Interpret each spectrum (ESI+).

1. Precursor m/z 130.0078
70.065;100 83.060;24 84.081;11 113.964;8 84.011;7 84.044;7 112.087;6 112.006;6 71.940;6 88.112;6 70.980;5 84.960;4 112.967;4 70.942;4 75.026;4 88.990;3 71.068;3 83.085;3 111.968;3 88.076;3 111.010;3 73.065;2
No formula scored well. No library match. RT = 70 s

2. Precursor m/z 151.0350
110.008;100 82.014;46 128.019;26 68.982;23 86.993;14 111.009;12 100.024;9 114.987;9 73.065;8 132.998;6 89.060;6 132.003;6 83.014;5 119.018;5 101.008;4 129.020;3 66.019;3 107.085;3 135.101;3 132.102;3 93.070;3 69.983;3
Tentative formulas, best first: C3H7N2O5+, score 0.09. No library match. RT = 71 s

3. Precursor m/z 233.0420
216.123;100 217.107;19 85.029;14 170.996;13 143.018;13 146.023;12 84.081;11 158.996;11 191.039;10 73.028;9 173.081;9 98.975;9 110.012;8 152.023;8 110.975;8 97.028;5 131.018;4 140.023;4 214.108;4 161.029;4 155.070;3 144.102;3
Low-mass fragments fit 85.029 C4H5O2+, 84.081 C5H10N+, 73.028 C3H5O2+. No formula scored well. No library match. RT = 72 s

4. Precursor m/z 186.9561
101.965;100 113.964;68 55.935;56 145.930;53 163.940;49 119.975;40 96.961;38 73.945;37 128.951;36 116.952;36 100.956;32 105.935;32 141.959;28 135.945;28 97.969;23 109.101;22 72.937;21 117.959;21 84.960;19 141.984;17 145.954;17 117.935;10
Likely inorganic or metal-containing ion. RT = 72 s

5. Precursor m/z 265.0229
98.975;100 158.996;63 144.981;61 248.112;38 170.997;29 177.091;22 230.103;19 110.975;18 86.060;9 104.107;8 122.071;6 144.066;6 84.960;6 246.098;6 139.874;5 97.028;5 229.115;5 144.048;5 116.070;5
Likely calcium adduct ion: CaC7H13O8+. RT = 72 s

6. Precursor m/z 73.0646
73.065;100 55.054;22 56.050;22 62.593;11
The ion is C4H9O+. Possibly formed in the source. RT = 75 s

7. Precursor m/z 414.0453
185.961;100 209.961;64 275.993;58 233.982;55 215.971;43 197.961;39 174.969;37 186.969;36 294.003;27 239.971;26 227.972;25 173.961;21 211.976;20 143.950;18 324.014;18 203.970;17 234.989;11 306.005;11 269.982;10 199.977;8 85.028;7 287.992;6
Likely inorganic or metal-containing ion. RT = 77 s

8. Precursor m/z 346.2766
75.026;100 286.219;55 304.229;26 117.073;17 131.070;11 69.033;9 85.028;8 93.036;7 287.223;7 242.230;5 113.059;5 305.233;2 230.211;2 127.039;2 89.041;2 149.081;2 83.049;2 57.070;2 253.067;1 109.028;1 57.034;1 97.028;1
Neutral losses: C3H6 to 304.229. Low-mass fragments fit 85.028 C4H5O2+. Tentative formulas, best first: C19H40NO2S+, score 0.09. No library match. RT = 77 s

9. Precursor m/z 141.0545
81.033;100(C5H5O+) 95.086;46 113.059;25(C6H9O2+) 124.040;22 109.028;19(C6H5O2+) 81.070;19 141.055;17(C7H9O3+ precursor) 113.964;16 53.039;15(C4H5+) 97.065;13(C6H9O+) 67.054;13(C5H7+) 60.045;12 95.049;12(C6H7O+) 79.054;11(C6H7+) 71.049;9(C4H7O+) 82.014;6 123.117;6 96.044;5 85.065;5(C5H9O+) 126.972;5 123.080;4 125.060;4
C7H9O3+; most likely C7H8O3 as [M+H]+. No structure assigned. RT = 78 s

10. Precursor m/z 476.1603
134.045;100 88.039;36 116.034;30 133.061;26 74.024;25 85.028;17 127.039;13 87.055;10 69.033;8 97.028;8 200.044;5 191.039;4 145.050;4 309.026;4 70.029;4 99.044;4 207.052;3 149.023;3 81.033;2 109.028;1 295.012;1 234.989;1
Low-mass fragments fit 116.034 C4H6NO3+, 88.039 C3H6NO2+, 87.055 C3H7N2O+, 85.028 C4H5O2+, 74.024 C2H4NO2+. No formula scored well. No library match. RT = 78 s

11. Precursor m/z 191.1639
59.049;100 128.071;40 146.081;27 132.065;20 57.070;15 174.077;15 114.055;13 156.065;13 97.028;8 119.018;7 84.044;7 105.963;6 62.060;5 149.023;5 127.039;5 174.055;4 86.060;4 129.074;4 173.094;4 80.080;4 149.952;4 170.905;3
C10H23O3+; most likely C10H22O3 as [M+H]+. No structure assigned. Some main peaks are unassigned, so the spectrum may be mixed. RT = 79 s

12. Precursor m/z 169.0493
107.085;100 93.070;77 69.033;65(C4H5O+) 133.101;65 141.054;57(C7H9O3+) 169.049;52(C8H9O4+ precursor) 109.028;48(C6H5O2+) 123.117;46 109.101;45 127.039;42(C6H7O3+) 81.070;40(C6H9+) 95.085;34 151.039;29(C8H7O3+) 67.054;27(C5H7+) 109.065;24 110.009;23 128.951;13 151.112;12 150.055;12 105.070;11 81.034;11(C5H5O+) 152.070;11
C8H9O4+; most likely C8H8O4 as [M+H]+. No structure assigned. RT = 79 s

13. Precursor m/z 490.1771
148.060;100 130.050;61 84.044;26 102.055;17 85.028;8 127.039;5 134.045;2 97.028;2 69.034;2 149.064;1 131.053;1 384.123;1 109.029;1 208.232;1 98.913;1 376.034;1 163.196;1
Likely magnesium adduct ion: MgC17H30N4O11+. RT = 80 s

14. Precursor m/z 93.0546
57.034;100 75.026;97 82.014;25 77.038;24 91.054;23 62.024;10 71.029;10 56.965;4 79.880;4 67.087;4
[M+H]+ of C3H8O3; best candidate, uncertain: Glycerol, OCC(O)CO. Some main peaks are unassigned, so the spectrum may be mixed. RT = 80 s

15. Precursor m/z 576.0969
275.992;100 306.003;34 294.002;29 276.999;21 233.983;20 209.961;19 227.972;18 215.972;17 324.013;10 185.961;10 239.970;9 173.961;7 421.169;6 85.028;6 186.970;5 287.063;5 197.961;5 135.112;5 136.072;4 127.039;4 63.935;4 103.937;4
Low-mass fragments fit 85.028 C4H5O2+. Tentative formulas, best first: C17H28N3O15P2+, score 0.33. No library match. RT = 80 s

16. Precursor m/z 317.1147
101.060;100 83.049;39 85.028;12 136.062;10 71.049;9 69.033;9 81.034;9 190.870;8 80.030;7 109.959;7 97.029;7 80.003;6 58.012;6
Low-mass fragments fit 101.060 C5H9O2+, 97.029 C5H5O2+, 85.028 C4H5O2+, 81.034 C5H5O+, 71.049 C4H7O+. No formula scored well. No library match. RT = 83 s

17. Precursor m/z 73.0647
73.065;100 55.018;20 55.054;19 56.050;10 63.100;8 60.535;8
The ion is C4H9O+. Possibly formed in the source. RT = 86 s

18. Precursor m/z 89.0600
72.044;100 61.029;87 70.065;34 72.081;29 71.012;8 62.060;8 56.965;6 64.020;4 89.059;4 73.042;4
Neutral losses: C2H4 to 61.029. Low-mass fragments fit 61.029 C2H5O2+. No formula scored well. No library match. RT = 86 s

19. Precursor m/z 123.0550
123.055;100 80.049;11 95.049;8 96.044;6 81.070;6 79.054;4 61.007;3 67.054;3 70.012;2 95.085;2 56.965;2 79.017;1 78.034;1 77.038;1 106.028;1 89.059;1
Likely Nicotinamide, NC(=O)c1cccnc1 (C6H6N2O, [M+H]+). RT = 88 s

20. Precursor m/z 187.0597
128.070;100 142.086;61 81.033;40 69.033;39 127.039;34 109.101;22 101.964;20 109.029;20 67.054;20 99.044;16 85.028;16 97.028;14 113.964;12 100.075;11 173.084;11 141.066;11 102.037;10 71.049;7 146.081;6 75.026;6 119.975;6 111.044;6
C8H11O5+; most likely C8H10O5 as [M+H]+. No structure assigned. RT = 88 s

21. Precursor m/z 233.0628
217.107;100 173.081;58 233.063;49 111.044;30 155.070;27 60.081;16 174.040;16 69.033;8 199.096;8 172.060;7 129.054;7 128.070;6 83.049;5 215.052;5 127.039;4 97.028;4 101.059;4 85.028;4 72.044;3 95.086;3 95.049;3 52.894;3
Ion formula probably C7H14NaO7+. This ion alone may not settle the call. Some main peaks are unassigned, so the spectrum may be mixed. RT = 88 s

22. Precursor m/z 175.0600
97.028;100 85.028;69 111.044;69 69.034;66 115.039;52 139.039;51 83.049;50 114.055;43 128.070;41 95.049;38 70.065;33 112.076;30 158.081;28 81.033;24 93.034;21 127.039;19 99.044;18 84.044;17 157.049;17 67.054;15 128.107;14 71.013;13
Neutral losses: H2O to 157.049, 2 H2O to 139.039, C2H4O2 to 115.039, CH2O2 + H2O to 111.044. Low-mass fragments fit 115.039 C5H7O3+, 114.055 C5H8NO2+, 85.028 C4H5O2+, 84.044 C4H6NO+, 71.013 C3H3O2+, 70.065 C4H8N+, 69.034 C4H5O+, 67.054 C5H7+. Commonly read as 84.044 (glutamate or glutamine fragment), 70.065 (proline immonium), though other structures fit. No formula scored well. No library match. RT = 89 s

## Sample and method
Listed for the study as a whole: Bacteria, Fungi
Instrument: Q Exactive Plus
Material: wood shavings extract
Extract: 50% methanol soak
Method: reverse phase LC-MS/MS, Q Exactive Plus
Project: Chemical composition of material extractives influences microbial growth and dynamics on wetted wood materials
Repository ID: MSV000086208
